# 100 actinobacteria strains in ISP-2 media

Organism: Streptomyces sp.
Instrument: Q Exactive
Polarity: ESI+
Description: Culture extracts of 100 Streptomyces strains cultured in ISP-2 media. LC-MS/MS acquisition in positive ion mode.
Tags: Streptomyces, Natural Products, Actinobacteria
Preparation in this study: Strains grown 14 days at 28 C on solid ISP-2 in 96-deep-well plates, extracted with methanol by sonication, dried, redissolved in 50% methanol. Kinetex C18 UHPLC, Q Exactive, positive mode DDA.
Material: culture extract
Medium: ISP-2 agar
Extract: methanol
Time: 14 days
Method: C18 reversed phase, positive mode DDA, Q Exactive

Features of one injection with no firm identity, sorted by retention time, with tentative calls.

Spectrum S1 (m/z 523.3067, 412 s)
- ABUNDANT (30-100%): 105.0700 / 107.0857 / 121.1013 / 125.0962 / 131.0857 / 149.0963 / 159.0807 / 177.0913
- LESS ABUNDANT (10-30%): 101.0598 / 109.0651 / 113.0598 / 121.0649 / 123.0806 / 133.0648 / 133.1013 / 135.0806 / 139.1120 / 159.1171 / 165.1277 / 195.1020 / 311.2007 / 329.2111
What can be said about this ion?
Best ion formula, uncertain: C32H43O6+.
Annotated peaks: 101.0598 = C5H9O2+; 105.0700 = C8H9+; 107.0857 = C8H11+; 109.0651 = C7H9O+; 113.0598 = C6H9O2+; 121.0649 = C8H9O+; 121.1013 = C9H13+; 123.0806 = C8H11O+; 125.0962 = C8H13O+; 131.0857 = C10H11+; 133.0648 = C9H9O+; 133.1013 = C10H13+; 135.0806 = C9H11O+; 139.1120 = C9H15O+; 149.0963 = C10H13O+; 159.0807 = C11H11O+; 159.1171 = C12H15+; 165.1277 = C11H17O+; 177.0913 = C11H13O2+; 195.1020 = C11H15O3+; 311.2007 = C21H27O2+; 329.2111 = C21H29O3+

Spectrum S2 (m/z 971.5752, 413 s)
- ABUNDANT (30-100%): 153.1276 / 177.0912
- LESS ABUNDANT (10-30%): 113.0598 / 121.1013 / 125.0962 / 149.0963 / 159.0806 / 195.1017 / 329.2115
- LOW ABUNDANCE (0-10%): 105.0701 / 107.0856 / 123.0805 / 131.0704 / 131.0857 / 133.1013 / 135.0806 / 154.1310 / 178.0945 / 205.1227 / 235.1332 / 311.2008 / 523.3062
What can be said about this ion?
Tentatively CCC1C(C)OC(C(C)C(O)C(C)C2OC(=O)C=CC=CC(C)C(C(C)C(O)C(C)C3(O)CC(OC4CC(O)C(O)C(C)O4)C(CC)C(C)O3)OC(=O)C=CC=CC2C)=CC1OC1CC(O)C(O)C(C)O1 or a related isomer (C54H86O17, [M+H-2H2O]+).
Annotated peaks: 105.0701 = C8H9+; 107.0856 = C8H11+; 113.0598 = C6H9O2+; 121.1013 = C9H13+; 125.0962 = C8H13O+; 131.0704 = C6H11O3+; 131.0857 = C10H11+; 133.1013 = C10H13+; 135.0806 = C9H11O+; 149.0963 = C10H13O+; 153.1276 = C10H17O+; 159.0806 = C11H11O+; 177.0912 = C11H13O2+; 195.1017 = C11H15O3+; 205.1227 = C13H17O2+; 235.1332 = C14H19O3+; 329.2115 = C21H29O3+

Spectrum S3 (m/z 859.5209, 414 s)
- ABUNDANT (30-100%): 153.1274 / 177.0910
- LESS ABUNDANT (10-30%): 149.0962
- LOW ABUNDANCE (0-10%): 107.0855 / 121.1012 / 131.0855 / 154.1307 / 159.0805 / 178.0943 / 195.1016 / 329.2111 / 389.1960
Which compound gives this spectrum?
Tentatively CCC(C=CC(=O)C(C)C(O)C(C)C1OC(=O)C=CC=CC(C)C(C(C)C(O)C(C)C2(O)CC(OC3CC(O)C(O)C(C)O3)C(CC)C(C)O2)OC(=O)C=CC=CC1C)C(C)O or a related isomer (C48H76O14, [M+H-H2O]+).
Annotated peaks: 107.0855 = C8H11+; 121.1012 = C9H13+; 149.0962 = C10H13O+; 153.1274 = C10H17O+; 159.0805 = C11H11O+; 177.0910 = C11H13O2+; 195.1016 = C11H15O3+; 389.1960 = C22H29O6+
Ranked candidates: 0.30 CCC(C=CC(=O)C(C)C(O)C(C)C1OC(=O)C=CC=CC(C)C(C(C)C(O)C(C)C2(O)CC(OC3CC(O)C(O)C(C)O3)C(CC)C(C)O2)OC(=O)C=CC=CC1C)C(C)O as [M+H-H2O]+; 0.20 CCC1C(O)CC(O)(C(C)C(O)C(C)C2OC(=O)C=CC=CC(C)C(C(C)C(O)C(C)C3(O)CC(OC4CC(O)C(O)C(C)O4)C(CC)C(C)O3)OC(=O)C=CC=CC2C)OC1C as [M+H-2H2O]+; 0.05 CCC1C(C)OC(O)(C(C)C(O)C(C)C2OC(=O)C=CC=CC(C)C(C(C)C(O)C(C)C3(O)CC(OC)C(C)C(C)O3)OC(=O)C=CC=CC2C)CC1OC1CC(O)C(O)C(C)O1 as [M+H-2H2O]+; 0.45 none of these

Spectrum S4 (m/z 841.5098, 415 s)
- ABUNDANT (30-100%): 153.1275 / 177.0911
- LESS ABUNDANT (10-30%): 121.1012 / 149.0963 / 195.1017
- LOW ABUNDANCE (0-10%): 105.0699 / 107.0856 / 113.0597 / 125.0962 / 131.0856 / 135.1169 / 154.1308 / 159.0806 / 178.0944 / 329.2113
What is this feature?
Best ion formula, uncertain: C48H73O12+.
Annotated peaks: 107.0856 = C8H11+; 121.1012 = C9H13+; 125.0962 = C8H13O+; 131.0856 = C10H11+; 149.0963 = C10H13O+; 153.1275 = C10H17O+; 159.0806 = C11H11O+; 177.0911 = C11H13O2+; 195.1017 = C11H15O3+; 329.2113 = C21H29O3+
Ranked candidates for C48H76O14 [M+H-2H2O]+: 0.32 CCC(C=CC(=O)C(C)C(O)C(C)C1OC(=O)C=CC=CC(C)C(C(C)C(O)C(C)C2(O)CC(OC3CC(O)C(O)C(C)O3)C(CC)C(C)O2)OC(=O)C=CC=CC1C)C(C)O; 0.68 none of these

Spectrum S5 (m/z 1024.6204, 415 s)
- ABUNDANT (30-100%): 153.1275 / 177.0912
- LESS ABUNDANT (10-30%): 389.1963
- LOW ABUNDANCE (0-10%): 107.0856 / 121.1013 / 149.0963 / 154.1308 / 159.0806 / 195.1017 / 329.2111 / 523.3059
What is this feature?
Tentatively CCC1C(C)OC(C(C)C(O)C(C)C2OC(=O)C=CC=CC(C)C(C(C)C(O)C(C)C3(O)CC(OC4CC(O)C(O)C(C)O4)C(CC)C(C)O3)OC(=O)C=CC=CC2C)=CC1OC1CC(O)C(O)C(C)O1 or a related isomer (C54H86O17, [M+NH4]+).
Annotated peaks: 149.0963 = C10H13O+; 153.1275 = C10H17O+; 159.0806 = C11H11O+; 177.0912 = C11H13O2+; 195.1017 = C11H15O3+; 329.2111 = C21H29O3+; 389.1963 = C22H29O6+
Ranked candidates for C54H86O17 [M+NH4]+: 0.36 CCC1C(C)OC(C(C)C(O)C(C)C2OC(=O)C=CC=CC(C)C(C(C)C(O)C(C)C3(O)CC(OC4CC(O)C(O)C(C)O4)C(CC)C(C)O3)OC(=O)C=CC=CC2C)=CC1OC1CC(O)C(O)C(C)O1; 0.03 CCC1C(C)OC(O)(C(C)C(O)C(C)C2OC(=O)C=CC=CC(C)C(C(C)C(O)C(C)C(=O)OC3OC(C)C(CC)C3C3CC(O)C(O)C(C)O3)OC(=O)C=CC=CC2C)CC1C1CC(O)C(O)C(C)O1; 0.61 none of these

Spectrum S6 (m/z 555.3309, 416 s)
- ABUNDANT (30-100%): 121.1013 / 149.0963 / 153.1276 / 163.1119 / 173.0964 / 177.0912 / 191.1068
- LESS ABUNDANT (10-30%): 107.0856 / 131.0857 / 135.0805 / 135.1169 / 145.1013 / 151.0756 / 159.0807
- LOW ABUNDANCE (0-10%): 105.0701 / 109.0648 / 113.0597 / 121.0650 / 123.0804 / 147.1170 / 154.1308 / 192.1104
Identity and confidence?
Ranked ion formulas (unconfirmed): C33H47O7+ (score 0.77, explains 100%). Under C33H47O7+: fragments: 191.1068 C12H15O2+, 177.0912 C11H13O2+, 173.0964 C12H13O+, 163.1119 C11H15O+, 159.0807 C11H11O+, 153.1276 C10H17O+, 151.0756 C9H11O2+, 149.0963 C10H13O+, 147.1170 C11H15+, 145.1013 C11H13+, 135.1169 C10H15+, 135.0805 C9H11O+, 131.0857 C10H11+, 123.0804 C8H11O+, 121.1013 C9H13+, 121.0650 C8H9O+, 113.0597 C6H9O2+, 109.0648 C7H9O+, 107.0856 C8H11+, 105.0701 C8H9+.

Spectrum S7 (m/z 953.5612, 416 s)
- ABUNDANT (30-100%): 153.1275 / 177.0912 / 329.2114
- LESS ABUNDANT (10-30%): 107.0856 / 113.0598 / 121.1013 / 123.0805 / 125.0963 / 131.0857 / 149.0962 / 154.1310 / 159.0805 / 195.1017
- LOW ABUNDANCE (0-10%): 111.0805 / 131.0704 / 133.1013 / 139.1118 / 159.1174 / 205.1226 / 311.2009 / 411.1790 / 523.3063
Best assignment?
Best ion formula, uncertain: C54H81O14+.
Annotated peaks: 107.0856 = C8H11+; 111.0805 = C7H11O+; 113.0598 = C6H9O2+; 121.1013 = C9H13+; 123.0805 = C8H11O+; 125.0963 = C8H13O+; 131.0704 = C6H11O3+; 131.0857 = C10H11+; 133.1013 = C10H13+; 139.1118 = C9H15O+; 149.0962 = C10H13O+; 153.1275 = C10H17O+; 159.0805 = C11H11O+; 159.1174 = C12H15+; 177.0912 = C11H13O2+; 195.1017 = C11H15O3+; 205.1226 = C13H17O2+; 311.2009 = C21H27O2+; 329.2114 = C21H29O3+; 411.1790 = C24H27O6+

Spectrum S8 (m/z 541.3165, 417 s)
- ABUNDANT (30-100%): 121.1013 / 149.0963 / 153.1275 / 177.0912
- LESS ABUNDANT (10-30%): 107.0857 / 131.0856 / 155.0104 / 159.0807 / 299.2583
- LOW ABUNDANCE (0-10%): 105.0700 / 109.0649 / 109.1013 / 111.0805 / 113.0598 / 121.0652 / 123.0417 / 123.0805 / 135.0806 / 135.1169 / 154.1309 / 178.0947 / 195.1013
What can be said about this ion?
Best ion formula, uncertain: C32H45O7+.
Annotated peaks: 105.0700 = C8H9+; 107.0857 = C8H11+; 109.0649 = C7H9O+; 113.0598 = C6H9O2+; 121.0652 = C8H9O+; 121.1013 = C9H13+; 123.0805 = C8H11O+; 131.0856 = C10H11+; 149.0963 = C10H13O+; 153.1275 = C10H17O+; 159.0807 = C11H11O+; 177.0912 = C11H13O2+; 299.2583 = C18H35O3+

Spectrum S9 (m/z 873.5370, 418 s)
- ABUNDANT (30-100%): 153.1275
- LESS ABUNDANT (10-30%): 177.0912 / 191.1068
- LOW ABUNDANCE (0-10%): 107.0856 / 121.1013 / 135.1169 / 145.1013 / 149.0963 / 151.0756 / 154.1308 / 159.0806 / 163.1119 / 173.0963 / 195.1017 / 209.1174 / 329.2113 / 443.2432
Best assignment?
Small ions: 149.0963 C10H13O+, 107.0856 C8H11+.

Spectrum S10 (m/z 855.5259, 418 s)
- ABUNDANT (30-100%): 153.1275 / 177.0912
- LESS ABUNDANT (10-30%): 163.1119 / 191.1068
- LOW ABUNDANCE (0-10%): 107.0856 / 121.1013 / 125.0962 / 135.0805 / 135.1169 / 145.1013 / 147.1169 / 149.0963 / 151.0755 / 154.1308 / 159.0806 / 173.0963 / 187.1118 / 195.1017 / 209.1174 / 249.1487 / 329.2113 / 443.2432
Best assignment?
Small ions: 149.0963 C10H13O+, 145.1013 C11H13+, 135.1169 C10H15+, 125.0962 C8H13O+, 121.1013 C9H13+, 107.0856 C8H11+.

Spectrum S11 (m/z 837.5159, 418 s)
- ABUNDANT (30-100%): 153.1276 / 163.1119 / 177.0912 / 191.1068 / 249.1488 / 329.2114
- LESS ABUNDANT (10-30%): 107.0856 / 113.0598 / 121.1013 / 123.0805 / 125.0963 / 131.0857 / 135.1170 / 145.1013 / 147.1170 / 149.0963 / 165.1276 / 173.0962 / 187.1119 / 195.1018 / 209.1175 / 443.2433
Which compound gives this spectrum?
Small ions: 165.1276 C11H17O+, 153.1276 C10H17O+, 149.0963 C10H13O+, 147.1170 C11H15+, 145.1013 C11H13+, 135.1170 C10H15+, 131.0857 C10H11+, 125.0963 C8H13O+, 121.1013 C9H13+, 113.0598 C6H9O2+, 107.0856 C8H11+.

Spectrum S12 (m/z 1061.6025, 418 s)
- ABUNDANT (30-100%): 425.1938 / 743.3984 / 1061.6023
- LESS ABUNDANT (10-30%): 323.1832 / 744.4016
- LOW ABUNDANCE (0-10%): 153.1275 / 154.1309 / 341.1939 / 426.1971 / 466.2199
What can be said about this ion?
Tentatively 2-Methylelaiophylin, CCC1C(C)OC(O)(C(C)C(O)C(C)C2OC(=O)C=CC=CC(C)C(C(C)C(O)C(C)C3(O)CC(OC4CC(O)C(O)C(C)O4)C(CC)C(C)O3)OC(=O)C(C)=CC=CC2C)CC1OC1CC(O)C(O)C(C)O1 or a related isomer (C55H90O18, [M+Na]+).
Annotated peaks: 153.1275 = C10H17O+; 323.1832 = C16H28NaO5+; 425.1938 = C23H30NaO6+; 1061.6023 = precursor
Ranked candidates for C55H90O18 [M+Na]+: 0.31 2-Methylelaiophylin, CCC1C(C)OC(O)(C(C)C(O)C(C)C2OC(=O)C=CC=CC(C)C(C(C)C(O)C(C)C3(O)CC(OC4CC(O)C(O)C(C)O4)C(CC)C(C)O3)OC(=O)C(C)=CC=CC2C)CC1OC1CC(O)C(O)C(C)O1; 0.12 11-O-Methylelaiophylin, CCC1C(C)OC(O)(C(C)C(O)C(C)C2OC(=O)C=CC=CC(C)C(C(C)C(O)C(C)C3(OC)CC(OC4CC(O)C(O)C(C)O4)C(CC)C(C)O3)OC(=O)C=CC=CC2C)CC1OC1CC(O)C(O)C(C)O1; 0.57 none of these

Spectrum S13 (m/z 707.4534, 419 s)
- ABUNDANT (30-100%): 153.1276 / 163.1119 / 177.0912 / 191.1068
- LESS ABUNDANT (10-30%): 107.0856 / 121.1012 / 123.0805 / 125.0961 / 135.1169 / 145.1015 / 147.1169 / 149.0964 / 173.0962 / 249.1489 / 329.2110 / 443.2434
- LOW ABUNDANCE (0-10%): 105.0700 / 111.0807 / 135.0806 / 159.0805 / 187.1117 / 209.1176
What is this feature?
Small ions: 153.1276 C10H17O+, 149.0964 C10H13O+, 147.1169 C11H15+, 145.1015 C11H13+, 135.1169 C10H15+, 121.1012 C9H13+, 111.0807 C7H11O+, 107.0856 C8H11+, 105.0700 C8H9+. Ranked ion formulas (unconfirmed): C43H63O8+ (score 0.24, explains 100%).

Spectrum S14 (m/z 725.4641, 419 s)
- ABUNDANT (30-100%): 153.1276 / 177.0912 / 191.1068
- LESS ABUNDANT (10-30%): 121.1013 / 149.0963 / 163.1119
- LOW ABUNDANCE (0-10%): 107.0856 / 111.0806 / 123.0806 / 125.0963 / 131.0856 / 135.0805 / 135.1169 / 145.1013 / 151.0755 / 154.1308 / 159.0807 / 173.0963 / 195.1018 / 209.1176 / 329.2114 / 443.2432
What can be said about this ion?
Small ions: 153.1276 C10H17O+, 149.0963 C10H13O+, 145.1013 C11H13+, 135.1169 C10H15+, 125.0963 C8H13O+, 121.1013 C9H13+, 107.0856 C8H11+. Ranked ion formulas (unconfirmed): C43H65O9+ (score 0.21, explains 97%).

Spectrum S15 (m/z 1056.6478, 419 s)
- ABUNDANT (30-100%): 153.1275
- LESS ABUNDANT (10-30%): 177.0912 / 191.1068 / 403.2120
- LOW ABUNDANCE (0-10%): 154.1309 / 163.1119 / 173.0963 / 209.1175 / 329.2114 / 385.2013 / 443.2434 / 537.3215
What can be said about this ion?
Tentatively 11-O-Methylelaiophylin, CCC1C(C)OC(O)(C(C)C(O)C(C)C2OC(=O)C=CC=CC(C)C(C(C)C(O)C(C)C3(OC)CC(OC4CC(O)C(O)C(C)O4)C(CC)C(C)O3)OC(=O)C=CC=CC2C)CC1OC1CC(O)C(O)C(C)O1 or a related isomer (C55H90O18, [M+NH4]+). Likely class: Macrolides and analogues.
Annotated peaks: 153.1275 = C10H17O+; 163.1119 = C11H15O+; 177.0912 = C11H13O2+; 191.1068 = C12H15O2+; 209.1175 = C12H17O3+; 329.2114 = C21H29O3+; 385.2013 = C23H29O5+; 403.2120 = C23H31O6+; 443.2434 = C26H35O6+
Ranked candidates for C55H90O18 [M+NH4]+: 0.11 2-Methylelaiophylin, CCC1C(C)OC(O)(C(C)C(O)C(C)C2OC(=O)C=CC=CC(C)C(C(C)C(O)C(C)C3(O)CC(OC4CC(O)C(O)C(C)O4)C(CC)C(C)O3)OC(=O)C(C)=CC=CC2C)CC1OC1CC(O)C(O)C(C)O1; 0.10 11-O-Methylelaiophylin, CCC1C(C)OC(O)(C(C)C(O)C(C)C2OC(=O)C=CC=CC(C)C(C(C)C(O)C(C)C3(OC)CC(OC4CC(O)C(O)C(C)O4)C(CC)C(C)O3)OC(=O)C=CC=CC2C)CC1OC1CC(O)C(O)C(C)O1; 0.79 none of these

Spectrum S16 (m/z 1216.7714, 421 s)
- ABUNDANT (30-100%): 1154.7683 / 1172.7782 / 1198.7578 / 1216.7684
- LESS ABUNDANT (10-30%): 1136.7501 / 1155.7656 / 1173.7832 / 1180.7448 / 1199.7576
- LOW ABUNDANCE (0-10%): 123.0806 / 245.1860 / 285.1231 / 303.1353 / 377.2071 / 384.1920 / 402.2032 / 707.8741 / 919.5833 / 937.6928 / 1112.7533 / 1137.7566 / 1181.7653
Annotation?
C62H110N3O20+; most likely C62H109N3O20 as [M+H]+. No structure assigned.
Annotated peaks: 123.0806 = C8H11O+; 245.1860 = C12H25N2O3+; 285.1231 = C16H17N2O3+; 303.1353 = C16H19N2O4+; 377.2071 = C20H29N2O5+; 384.1920 = C21H26N3O4+; 402.2032 = C21H28N3O5+; 937.6928 = C49H97N2O14+; 1112.7533 = C59H106N3O16+; 1154.7683 = C61H108N3O17+ (loss of CH2O3); 1172.7782 = C61H110N3O18+ (loss of CO2); 1180.7448 = C62H106N3O18+ (loss of 2 H2O); 1198.7578 = C62H108N3O19+ (loss of H2O); 1216.7684 = precursor
Ranked candidates for C62H109N3O20 [M+H]+: 0.46 Malolactomycin C, CNC(=N)NCCCCCC=C(C)CC(C)C1OC(=O)C(C)C(O)C(C)=CCC(O)C(C)C(O)CC(O)C(C)C(O)CCC(C)C(O)CC2(O)OC(CC(OC(=O)CC(=O)O)CC(O)CC(O)CC(O)C(C)C(O)C=CC=CC1C)CC(O)C2O; 0.04 CNC(=N)NCCCCCC=C(C)CC(C)C1OC(=O)C(C)C(O)C(C)=CCC(O)C(C)C(O)CC(O)C(C)C(O)CCC(C)C(O)CC2(O)OC(CC(O)CC(OC(=O)CC(=O)O)CC(O)CC(O)C(C)C(O)C=CC=CC1C)CC(O)C2O (in silico); 0.50 none of these

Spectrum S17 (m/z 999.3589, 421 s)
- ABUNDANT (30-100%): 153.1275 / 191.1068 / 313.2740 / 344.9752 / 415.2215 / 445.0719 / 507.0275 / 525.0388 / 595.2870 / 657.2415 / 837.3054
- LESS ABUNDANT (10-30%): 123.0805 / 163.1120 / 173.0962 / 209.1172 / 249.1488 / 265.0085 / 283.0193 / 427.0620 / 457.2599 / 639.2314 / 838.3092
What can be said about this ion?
Losses from the precursor: C6H10O5 to 837.3054. Small ions: 163.1120 C11H15O+.

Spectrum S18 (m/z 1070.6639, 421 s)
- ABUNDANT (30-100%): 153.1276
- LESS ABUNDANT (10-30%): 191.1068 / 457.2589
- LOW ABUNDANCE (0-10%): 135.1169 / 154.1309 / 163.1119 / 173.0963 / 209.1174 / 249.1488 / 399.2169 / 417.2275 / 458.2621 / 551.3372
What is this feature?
C56H96NO18+; most likely C56H92O18 as [M+NH4]+. No structure assigned. Likely class: Macrolides and analogues.
Annotated peaks: 153.1276 = C10H17O+; 163.1119 = C11H15O+; 173.0963 = C12H13O+; 191.1068 = C12H15O2+; 209.1174 = C12H17O3+; 249.1488 = C15H21O3+; 399.2169 = C24H31O5+; 417.2275 = C24H33O6+; 457.2589 = C27H37O6+
Ranked candidates for C56H92O18 [M+NH4]+: 0.19 11,11'-O-Dimethylelaiophylin, CCC1C(C)OC(OC)(C(C)C(O)C(C)C2OC(=O)C=CC=CC(C)C(C(C)C(O)C(C)C3(OC)CC(OC4CC(O)C(O)C(C)O4)C(CC)C(C)O3)OC(=O)C=CC=CC2C)CC1OC1CC(O)C(O)C(C)O1; 0.15 2,2'-Dimethylelaiophylin, CCC1C(C)OC(O)(C(C)C(O)C(C)C2OC(=O)C(C)=CC=CC(C)C(C(C)C(O)C(C)C3(O)CC(OC4CC(O)C(O)C(C)O4)C(CC)C(C)O3)OC(=O)C(C)=CC=CC2C)CC1OC1CC(O)C(O)C(C)O1; 0.07 CCC1C(C)OC(O)(C(C)C(O)C(C)C2OC(=O)C=CC=CC(C)C(C(C)C(O)C(C)C3(O)CC(OC4CC(OC)C(O)C(C)O4)C(CC)C(C)O3)OC(=O)C=CC=CC2C)CC1OC1CC(OC)C(O)C(C)O1; 0.59 none of these

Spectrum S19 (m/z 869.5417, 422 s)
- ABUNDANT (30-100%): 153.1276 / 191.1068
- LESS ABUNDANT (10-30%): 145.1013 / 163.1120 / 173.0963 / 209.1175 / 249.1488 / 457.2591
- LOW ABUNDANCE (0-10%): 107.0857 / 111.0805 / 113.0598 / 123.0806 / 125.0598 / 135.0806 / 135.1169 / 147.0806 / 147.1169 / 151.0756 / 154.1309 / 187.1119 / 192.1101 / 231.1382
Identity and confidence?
Small ions: 163.1120 C11H15O+, 153.1276 C10H17O+, 147.1169 C11H15+, 145.1013 C11H13+, 135.1169 C10H15+, 107.0857 C8H11+.

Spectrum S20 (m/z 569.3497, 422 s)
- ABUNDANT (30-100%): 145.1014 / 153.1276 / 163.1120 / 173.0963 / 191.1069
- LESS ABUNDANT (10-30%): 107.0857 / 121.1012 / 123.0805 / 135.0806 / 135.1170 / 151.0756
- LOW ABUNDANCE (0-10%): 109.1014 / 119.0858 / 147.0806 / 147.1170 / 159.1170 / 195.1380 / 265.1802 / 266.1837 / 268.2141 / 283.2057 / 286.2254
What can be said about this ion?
Small ions: 163.1120 C11H15O+, 159.1170 C12H15+, 153.1276 C10H17O+, 147.1170 C11H15+, 145.1014 C11H13+, 135.1170 C10H15+, 135.0806 C9H11O+, 121.1012 C9H13+, 119.0858 C9H11+, 109.1014 C8H13+, 107.0857 C8H11+. Ranked ion formulas (unconfirmed): C34H49O7+ (score 0.15, explains 93%).

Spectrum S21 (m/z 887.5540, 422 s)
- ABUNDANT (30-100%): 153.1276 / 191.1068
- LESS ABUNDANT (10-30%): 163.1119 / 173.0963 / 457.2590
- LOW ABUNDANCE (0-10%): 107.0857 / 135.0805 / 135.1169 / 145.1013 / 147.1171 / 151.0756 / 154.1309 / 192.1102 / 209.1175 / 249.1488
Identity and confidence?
Small ions: 153.1276 C10H17O+, 145.1013 C11H13+, 135.1169 C10H15+, 107.0857 C8H11+.

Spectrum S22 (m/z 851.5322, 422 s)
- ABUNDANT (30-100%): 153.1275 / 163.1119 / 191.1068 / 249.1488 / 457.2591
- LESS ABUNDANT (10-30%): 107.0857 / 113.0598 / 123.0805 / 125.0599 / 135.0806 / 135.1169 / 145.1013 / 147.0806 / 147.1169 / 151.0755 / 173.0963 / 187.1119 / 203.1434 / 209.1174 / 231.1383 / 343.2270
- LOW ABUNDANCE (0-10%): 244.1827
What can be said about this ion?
Small ions: 147.1169 C11H15+, 145.1013 C11H13+, 135.1169 C10H15+, 135.0806 C9H11O+, 125.0599 C7H9O2+, 107.0857 C8H11+.
